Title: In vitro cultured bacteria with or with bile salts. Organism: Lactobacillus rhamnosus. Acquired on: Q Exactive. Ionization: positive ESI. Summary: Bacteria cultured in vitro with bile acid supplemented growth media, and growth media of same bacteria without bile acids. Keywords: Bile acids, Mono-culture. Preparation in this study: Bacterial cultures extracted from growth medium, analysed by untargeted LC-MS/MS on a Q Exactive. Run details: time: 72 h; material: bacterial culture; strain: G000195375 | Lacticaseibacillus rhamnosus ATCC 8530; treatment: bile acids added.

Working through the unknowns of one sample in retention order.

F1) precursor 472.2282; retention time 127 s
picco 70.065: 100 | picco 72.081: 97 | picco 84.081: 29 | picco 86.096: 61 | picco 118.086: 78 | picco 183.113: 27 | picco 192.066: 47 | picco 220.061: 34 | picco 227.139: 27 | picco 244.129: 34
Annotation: Small ions: 118.086 C5H12NO2+, 86.096 C5H12N+, 84.081 C5H10N+, 72.081 C4H10N+, 70.065 C4H8N+. Possible markers: 86.096 (leucine or isoleucine immonium), 84.081 (lysine or pipecolate immonium), 70.065 (proline immonium).

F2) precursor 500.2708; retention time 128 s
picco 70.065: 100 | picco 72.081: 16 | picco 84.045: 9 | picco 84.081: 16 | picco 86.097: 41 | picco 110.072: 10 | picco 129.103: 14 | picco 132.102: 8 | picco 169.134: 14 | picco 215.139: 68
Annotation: Ion C22H38N5O8+, likely [M+H]+ of C22H37N5O8; structure open. Likely class: Polypeptides. (p = 0.80).
Peak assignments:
- 70.065: C4H8N+
- 72.081: C4H10N+
- 84.045: C4H6NO+
- 84.081: C5H10N+
- 86.097: C5H12N+
- 110.072: C5H8N3+
- 129.103: C6H13N2O+
- 132.102: C6H14NO2+
- 169.134: C9H17N2O+
- 215.139: C10H19N2O3+

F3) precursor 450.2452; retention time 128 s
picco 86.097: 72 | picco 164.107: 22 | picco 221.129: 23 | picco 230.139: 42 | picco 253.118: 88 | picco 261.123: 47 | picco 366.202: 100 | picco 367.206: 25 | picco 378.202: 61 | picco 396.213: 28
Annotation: Likely magnesium adduct ion: MgC18H39N4O5Cl+. (p = 0.74)

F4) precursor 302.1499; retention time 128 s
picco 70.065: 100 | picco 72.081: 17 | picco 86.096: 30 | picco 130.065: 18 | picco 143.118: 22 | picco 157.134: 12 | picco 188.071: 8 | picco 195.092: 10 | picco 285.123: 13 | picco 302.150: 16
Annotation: Likely prolyltryptophan, O=C(O)C(Cc1c[nH]c2ccccc12)NC(=O)C1CCCN1 or a close isomer (C16H19N3O3, [M+H]+). Likely class: Carboxylic acids and derivatives. (p = 0.73).
Peak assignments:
- 70.065: C4H8N+
- 72.081: C4H10N+
- 86.096: C5H12N+
- 130.065: C9H8N+
- 143.118: C7H15N2O+
- 188.071: C11H10NO2+
- 195.092: C13H11N2+
- 285.123: C16H17N2O3+ (loss of NH3)
- 302.150: precursor
Ranked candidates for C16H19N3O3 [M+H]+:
- prolyltryptophan, O=C(O)C(Cc1c[nH]c2ccccc12)NC(=O)C1CCCN1 (0.73)
- other (0.27)

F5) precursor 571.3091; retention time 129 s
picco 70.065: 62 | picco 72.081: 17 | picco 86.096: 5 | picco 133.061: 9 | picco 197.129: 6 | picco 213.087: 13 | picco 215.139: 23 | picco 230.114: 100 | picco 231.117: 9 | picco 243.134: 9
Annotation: Small ions: 86.096 C5H12N+, 72.081 C4H10N+, 70.065 C4H8N+. Possible markers: 70.065 (proline immonium).

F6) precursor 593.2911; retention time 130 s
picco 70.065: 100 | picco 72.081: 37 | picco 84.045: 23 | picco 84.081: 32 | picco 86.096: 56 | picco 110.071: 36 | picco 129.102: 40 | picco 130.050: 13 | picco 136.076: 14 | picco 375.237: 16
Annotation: Small ions: 136.076 C8H10NO+, 130.050 C5H8NO3+, 129.102 C6H13N2O+, 110.071 C5H8N3+, 86.096 C5H12N+, 84.081 C5H10N+, 84.045 C4H6NO+, 72.081 C4H10N+, 70.065 C4H8N+. Possible markers: 110.071 (histidine immonium), 86.096 (leucine or isoleucine immonium), 84.081 (lysine or pipecolate immonium).

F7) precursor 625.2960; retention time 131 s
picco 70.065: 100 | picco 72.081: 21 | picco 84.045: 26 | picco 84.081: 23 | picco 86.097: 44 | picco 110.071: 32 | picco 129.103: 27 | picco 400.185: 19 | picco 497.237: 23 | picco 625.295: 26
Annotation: Likely CC(C)C(N)C(=O)N1CCCC1C(=O)NC(Cc1ccc(O)cc1)C(=O)N1CCCC1C(=O)NC(CCC(N)=O)C(=O)O or a close isomer (C29H42N6O8, [M+Na]+). Likely class: Polypeptides. Another ion of the same compound would help confirm this. (p = 0.74).
Peak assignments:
- 70.065: C4H8N+
- 72.081: C4H10N+
- 84.045: C4H6NO+
- 84.081: C5H10N+
- 86.097: C5H12N+
- 110.071: C5H8N3+
- 129.103: C6H13N2O+
- 400.185: C19H27N3NaO5+
- 625.295: precursor

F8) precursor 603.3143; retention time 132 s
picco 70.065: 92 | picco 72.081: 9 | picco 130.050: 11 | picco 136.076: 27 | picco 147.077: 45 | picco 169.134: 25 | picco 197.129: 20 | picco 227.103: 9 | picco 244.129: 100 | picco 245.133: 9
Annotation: Likely CC(C)C(N)C(=O)N1CCCC1C(=O)NC(Cc1ccc(O)cc1)C(=O)N1CCCC1C(=O)NC(CCC(N)=O)C(=O)O or a close isomer (C29H42N6O8, [M+H]+). Likely class: Polypeptides. (p = 0.79).
Peak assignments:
- 70.065: C4H8N+
- 72.081: C4H10N+
- 130.050: C5H8NO3+
- 136.076: C8H10NO+
- 147.077: C5H11N2O3+
- 169.134: C9H17N2O+
- 197.129: C10H17N2O2+
- 227.103: C10H15N2O4+
- 244.129: C10H18N3O4+
Ranked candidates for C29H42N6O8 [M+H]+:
- CC(C)C(N)C(=O)N1CCCC1C(=O)NC(Cc1ccc(O)cc1)C(=O)N1CCCC1C(=O)NC(CCC(N)=O)C(=O)O (0.79)
- other (0.21)

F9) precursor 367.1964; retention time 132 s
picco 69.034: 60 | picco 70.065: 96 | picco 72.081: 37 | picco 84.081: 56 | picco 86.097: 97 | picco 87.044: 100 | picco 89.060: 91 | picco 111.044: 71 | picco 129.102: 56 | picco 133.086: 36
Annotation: Small ions: 133.086 C6H13O3+, 129.102 C6H13N2O+, 111.044 C6H7O2+, 89.060 C4H9O2+, 87.044 C4H7O2+, 86.097 C5H12N+, 84.081 C5H10N+, 72.081 C4H10N+, 70.065 C4H8N+, 69.034 C4H5O+. Possible markers: 133.086 (polyethylene glycol unit), 89.060 (polyethylene glycol unit), 86.097 (leucine or isoleucine immonium).

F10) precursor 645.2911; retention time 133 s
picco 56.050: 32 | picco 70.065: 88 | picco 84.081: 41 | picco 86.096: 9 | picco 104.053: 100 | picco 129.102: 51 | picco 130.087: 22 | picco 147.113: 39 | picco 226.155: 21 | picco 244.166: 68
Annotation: Best ion formula, uncertain: C35H41N4O8+. This spectrum alone may not be enough to confirm it. (p = 0.57).
Peak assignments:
- 56.050: C3H6N+
- 70.065: C4H8N+
- 84.081: C5H10N+
- 86.096: C5H12N+
- 129.102: C6H13N2O+
- 130.087: C6H12NO2+
- 147.113: C6H15N2O2+
- 226.155: C11H20N3O2+
- 244.166: C11H22N3O3+

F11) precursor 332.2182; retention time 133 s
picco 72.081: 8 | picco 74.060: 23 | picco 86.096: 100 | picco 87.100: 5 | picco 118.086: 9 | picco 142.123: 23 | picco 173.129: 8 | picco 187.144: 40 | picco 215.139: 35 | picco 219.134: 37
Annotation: Tentatively Ile-Thr-Val, CCC(C)C(N)C(=O)NC(C(=O)NC(C(=O)O)C(C)C)C(C)O or a related isomer (C15H29N3O5, [M+H]+). Likely class: Polypeptides. (p = 0.52).
Peak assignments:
- 72.081: C4H10N+
- 74.060: C3H8NO+
- 86.096: C5H12N+
- 118.086: C5H12NO2+
- 142.123: C8H16NO+
- 173.129: C8H17N2O2+
- 187.144: C9H19N2O2+
- 215.139: C10H19N2O3+
- 219.134: C9H19N2O4+
Ranked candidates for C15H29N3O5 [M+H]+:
- Ile-Thr-Val, CCC(C)C(N)C(=O)NC(C(=O)NC(C(=O)O)C(C)C)C(C)O (0.41)
- Leu-Thr-Val, CC(C)CC(N)C(=O)NC(C(=O)NC(C(=O)O)C(C)C)C(C)O (0.07)
- other (0.52)

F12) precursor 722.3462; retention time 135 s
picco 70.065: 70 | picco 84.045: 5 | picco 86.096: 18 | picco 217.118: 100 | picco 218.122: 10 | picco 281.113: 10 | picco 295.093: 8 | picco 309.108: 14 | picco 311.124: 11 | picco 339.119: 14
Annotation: Small ions: 86.096 C5H12N+, 84.045 C4H6NO+, 70.065 C4H8N+. Possible markers: 86.096 (leucine or isoleucine immonium), 70.065 (proline immonium).

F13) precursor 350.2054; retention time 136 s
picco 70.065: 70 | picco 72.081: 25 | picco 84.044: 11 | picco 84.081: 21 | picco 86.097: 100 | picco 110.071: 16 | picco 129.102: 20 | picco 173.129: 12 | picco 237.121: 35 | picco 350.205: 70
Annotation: Ion C16H29N3NaO4+, likely [M+Na]+ of C16H29N3O4; structure open. Another ion of the same compound would help confirm this. (p = 0.76).
Peak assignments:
- 70.065: C4H8N+
- 72.081: C4H10N+
- 84.044: C4H6NO+
- 84.081: C5H10N+
- 86.097: C5H12N+
- 110.071: C5H8N3+
- 129.102: C6H13N2O+
- 173.129: C8H17N2O2+
- 237.121: C10H18N2NaO3+
- 350.205: precursor

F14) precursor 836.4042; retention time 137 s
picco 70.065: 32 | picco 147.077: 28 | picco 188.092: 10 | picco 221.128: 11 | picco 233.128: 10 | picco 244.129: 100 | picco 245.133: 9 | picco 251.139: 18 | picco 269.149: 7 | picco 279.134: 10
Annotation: Best ion formula, uncertain: C38H58N7O14+. (p = 0.66).
Peak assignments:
- 70.065: C4H8N+
- 147.077: C5H11N2O3+
- 188.092: C8H14NO4+
- 221.128: C12H17N2O2+
- 233.128: C13H17N2O2+
- 244.129: C10H18N3O4+
- 251.139: C13H19N2O3+
- 269.149: C13H21N2O4+
- 279.134: C14H19N2O4+

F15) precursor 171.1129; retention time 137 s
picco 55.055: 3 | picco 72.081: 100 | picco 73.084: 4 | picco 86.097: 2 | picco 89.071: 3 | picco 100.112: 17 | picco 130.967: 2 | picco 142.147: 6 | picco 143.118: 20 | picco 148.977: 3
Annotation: Ion C8H15N2O2+, likely [M+H]+ of C8H14N2O2; structure open. Likely class: Carboxylic acids and derivatives. (p = 0.88).
Peak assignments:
- 72.081: C4H10N+ (loss of C4H5NO2)
- 100.112: C6H14N+ (loss of C2HNO2)
- 143.118: C7H15N2O+ (loss of CO)
Ranked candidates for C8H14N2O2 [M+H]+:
- 2-methyl-5-propan-2-yl-2,5-dihydropyrazine-3,6-diol, CC1N=C(O)C(C(C)C)N=C1O (0.24)
- 3-methyl-6-propylpiperazine-2,5-dione, CCCC1NC(=O)C(C)NC1=O (0.07)
- 2-(2-hydroxyethyl)-4-propyl-1,4-dihydroimidazol-5-one, CCCC1N=C(CCO)NC1=O (0.03)
- other (0.66)
